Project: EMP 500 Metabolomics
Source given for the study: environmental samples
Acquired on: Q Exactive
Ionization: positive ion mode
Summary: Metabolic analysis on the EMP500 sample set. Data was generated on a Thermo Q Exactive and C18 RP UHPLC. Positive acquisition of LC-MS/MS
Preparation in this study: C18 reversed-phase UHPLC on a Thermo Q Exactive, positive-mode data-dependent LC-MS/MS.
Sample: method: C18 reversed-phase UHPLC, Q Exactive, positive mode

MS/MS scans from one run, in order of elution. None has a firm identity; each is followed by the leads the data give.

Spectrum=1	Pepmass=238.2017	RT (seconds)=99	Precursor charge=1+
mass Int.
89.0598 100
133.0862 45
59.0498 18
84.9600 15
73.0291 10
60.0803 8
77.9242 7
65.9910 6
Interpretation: Ion formula probably C11H28NO4+.
Structure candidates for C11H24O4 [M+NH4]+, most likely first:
2-[2-(2-pentoxyethoxy)ethoxy]ethanol, CCCCCOCCOCCOCCO (0.06)
1-[2-[2-(2-methoxyethoxy)ethoxy]ethoxy]butane, CCCCOCCOCCOCCOC (0.04)
something else (0.90)
Fragment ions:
59.0498 C3H7O+ loss of C8H21NO3
73.0291 C3H5O2+ loss of C8H23NO2
89.0598 C4H9O2+ loss of C7H19NO2

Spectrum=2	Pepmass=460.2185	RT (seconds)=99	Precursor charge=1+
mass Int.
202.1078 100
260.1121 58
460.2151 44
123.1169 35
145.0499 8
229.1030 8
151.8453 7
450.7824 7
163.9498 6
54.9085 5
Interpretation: Ion formula probably C21H34NO10+.
Structure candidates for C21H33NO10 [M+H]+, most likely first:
CC1(C)CC(OC(=O)CCC(=O)O)CC(C)(C)N1CCOC(=O)CCC(=O)OCC(=O)O (in silico) (0.11)
something else (0.89)
Fragment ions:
123.1169 C9H15+
145.0499 C6H9O4+
202.1078 C9H16NO4+
229.1030 C18H13+
260.1121 C11H18NO6+
460.2151 precursor

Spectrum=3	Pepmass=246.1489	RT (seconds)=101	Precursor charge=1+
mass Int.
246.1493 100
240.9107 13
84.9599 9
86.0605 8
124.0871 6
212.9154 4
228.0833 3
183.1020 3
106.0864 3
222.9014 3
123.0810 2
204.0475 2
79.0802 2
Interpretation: Ion formula probably C15H20NO2+. This scan alone may not settle the call.

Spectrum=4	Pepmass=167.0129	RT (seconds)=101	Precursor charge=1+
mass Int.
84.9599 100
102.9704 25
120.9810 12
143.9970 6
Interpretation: Reads as inorganic or metal-containing ion.

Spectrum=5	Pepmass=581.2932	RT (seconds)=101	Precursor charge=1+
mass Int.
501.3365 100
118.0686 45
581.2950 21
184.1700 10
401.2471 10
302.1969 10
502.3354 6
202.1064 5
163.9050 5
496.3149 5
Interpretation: Ion formula probably C24H42N6NaO9+. Another ion of the same compound would help confirm this. Some main peaks are unassigned, so the spectrum may be mixed.

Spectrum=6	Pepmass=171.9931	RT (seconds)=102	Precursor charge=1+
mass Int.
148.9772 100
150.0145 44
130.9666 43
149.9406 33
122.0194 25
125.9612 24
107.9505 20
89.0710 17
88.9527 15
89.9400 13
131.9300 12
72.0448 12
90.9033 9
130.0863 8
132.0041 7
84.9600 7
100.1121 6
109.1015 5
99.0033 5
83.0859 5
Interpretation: Reads as inorganic or metal-containing ion. This scan alone may not settle the call.

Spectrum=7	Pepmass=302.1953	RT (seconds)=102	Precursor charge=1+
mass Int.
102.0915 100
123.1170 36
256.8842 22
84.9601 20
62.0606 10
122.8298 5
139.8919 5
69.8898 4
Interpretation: C15H28NO5+; most likely C15H27NO5 as [M+H]+. No structure assigned. This scan alone may not settle the call.
Structure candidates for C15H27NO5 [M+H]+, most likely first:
CC1(C)CC(OC(=O)CCC(=O)O)CC(C)(C)N1CCO (0.51)
CC1(C)CC(O)CC(C)(C)N1CCOC(=O)CCC(=O)O (0.04)
CCON1C(C)(C)CC(OC(=O)CCC(=O)O)CC1(C)C (0.03)
CC(O)N1C(C)(C)CC(OC(=O)CCC(=O)O)CC1(C)C (0.03)
something else (0.39)
Fragment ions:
62.0606 C2H8NO+
102.0915 C5H12NO+
123.1170 C9H15+ loss of C6H13NO5

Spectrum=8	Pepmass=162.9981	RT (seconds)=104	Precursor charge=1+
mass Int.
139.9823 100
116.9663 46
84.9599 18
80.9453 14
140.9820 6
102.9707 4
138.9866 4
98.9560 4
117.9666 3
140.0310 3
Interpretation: Reads as inorganic or metal-containing ion.

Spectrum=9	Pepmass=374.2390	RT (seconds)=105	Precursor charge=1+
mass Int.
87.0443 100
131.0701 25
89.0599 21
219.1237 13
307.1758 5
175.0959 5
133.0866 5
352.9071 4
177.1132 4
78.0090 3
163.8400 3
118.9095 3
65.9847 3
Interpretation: Ion formula probably C15H36NO9+.
Structure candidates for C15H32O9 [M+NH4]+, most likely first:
COC(O)COCCOCCOCCOCCOCCOCCO (0.41)
something else (0.59)
Fragment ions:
87.0443 C4H7O2+
89.0599 C4H9O2+
131.0701 C6H11O3+
133.0866 C6H13O3+
175.0959 C8H15O4+ loss of C7H21NO5
307.1758 C14H27O7+ loss of CH9NO2

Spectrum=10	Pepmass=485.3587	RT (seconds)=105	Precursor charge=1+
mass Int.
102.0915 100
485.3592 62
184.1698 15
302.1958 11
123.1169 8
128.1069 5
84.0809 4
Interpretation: Likely CC1(C)CC(OC(=O)CCC(=O)OC2CC(C)(C)N(CCO)C(C)(C)C2)CC(C)(C)N1CCO (C26H48N2O6, [M+H]+).
Structure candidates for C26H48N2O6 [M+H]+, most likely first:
CC1(C)CC(OC(=O)CCC(=O)OC2CC(C)(C)N(CCO)C(C)(C)C2)CC(C)(C)N1CCO (0.72)
CCON1C(C)(C)CC(OC(=O)CCC(=O)OC2CC(C)(C)N(OCC)C(C)(C)C2)CC1(C)C (0.04)
something else (0.24)
Fragment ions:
102.0915 C5H12NO+
123.1169 C9H15+
128.1069 C7H14NO+
184.1698 C11H22NO+
302.1958 C15H28NO5+ loss of C11H21NO
485.3592 precursor

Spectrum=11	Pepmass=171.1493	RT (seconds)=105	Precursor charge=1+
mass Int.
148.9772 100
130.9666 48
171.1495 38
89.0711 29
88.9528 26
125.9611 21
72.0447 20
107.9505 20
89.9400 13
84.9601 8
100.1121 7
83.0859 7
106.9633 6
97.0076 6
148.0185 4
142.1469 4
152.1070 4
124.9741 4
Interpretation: Ion formula probably C9H19N2O+. Some main peaks are unassigned, so the spectrum may be mixed.

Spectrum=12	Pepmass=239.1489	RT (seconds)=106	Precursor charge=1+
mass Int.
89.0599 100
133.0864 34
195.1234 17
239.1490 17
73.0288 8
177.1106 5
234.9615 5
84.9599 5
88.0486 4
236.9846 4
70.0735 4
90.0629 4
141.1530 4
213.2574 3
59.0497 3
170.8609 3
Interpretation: Likely pentaethylene glycol, OCCOCCOCCOCCOCCO (C10H22O6, [M+H]+). Class: Organooxygen compounds.
Structure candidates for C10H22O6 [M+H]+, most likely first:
pentaethylene glycol, OCCOCCOCCOCCOCCO (0.85)
something else (0.15)
Fragment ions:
73.0288 C3H5O2+ loss of C7H18O4
89.0599 C4H9O2+ loss of C6H14O4
133.0864 C6H13O3+ loss of C4H10O3
195.1234 C8H19O5+ loss of C2H4O
239.1490 precursor

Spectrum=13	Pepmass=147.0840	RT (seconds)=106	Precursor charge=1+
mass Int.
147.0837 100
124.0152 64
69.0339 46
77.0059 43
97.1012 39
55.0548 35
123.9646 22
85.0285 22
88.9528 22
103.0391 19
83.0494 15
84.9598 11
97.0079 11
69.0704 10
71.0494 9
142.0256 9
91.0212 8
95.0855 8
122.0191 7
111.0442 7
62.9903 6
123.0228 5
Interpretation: C7H15OS+; most likely C7H14OS as [M+H]+. No structure assigned.
Fragment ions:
55.0548 C4H7+ loss of C3H8OS
62.9903 CH3OS+ loss of C6H12
69.0339 C4H5O+ loss of C3H10S
69.0704 C5H9+ loss of C2H6OS
71.0494 C4H7O+ loss of C3H8S
77.0059 C2H5OS+ loss of C5H10
83.0494 C5H7O+ loss of C2H8S
91.0212 C3H7OS+ loss of C4H8
95.0855 C7H11+ loss of H4OS
97.1012 C7H13+ loss of H2OS
147.0837 precursor

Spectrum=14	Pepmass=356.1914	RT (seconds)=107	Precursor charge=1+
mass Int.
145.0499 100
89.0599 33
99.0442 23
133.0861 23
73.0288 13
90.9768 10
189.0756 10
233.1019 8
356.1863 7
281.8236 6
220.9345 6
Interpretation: Low-mass fragments fit 89.0599 C4H9O2+, 73.0288 C3H5O2+. Formula: undetermined. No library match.

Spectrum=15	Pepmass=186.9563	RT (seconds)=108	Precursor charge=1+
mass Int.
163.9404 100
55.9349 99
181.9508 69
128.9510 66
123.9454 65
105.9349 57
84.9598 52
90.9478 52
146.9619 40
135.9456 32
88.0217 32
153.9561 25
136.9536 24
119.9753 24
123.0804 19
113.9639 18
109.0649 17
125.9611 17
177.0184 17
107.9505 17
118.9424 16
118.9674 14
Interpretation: Reads as inorganic or metal-containing ion.
